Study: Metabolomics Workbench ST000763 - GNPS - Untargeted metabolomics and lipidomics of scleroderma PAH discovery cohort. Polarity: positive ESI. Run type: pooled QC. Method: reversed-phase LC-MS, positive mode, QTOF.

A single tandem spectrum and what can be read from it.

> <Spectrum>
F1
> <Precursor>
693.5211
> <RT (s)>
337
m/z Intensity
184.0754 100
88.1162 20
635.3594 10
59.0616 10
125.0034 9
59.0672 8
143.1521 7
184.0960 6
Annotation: A weak lead: PC 29:0, C37H74NO8P, [M+H]+. What was isolated is the M+1 isotope of that ion.
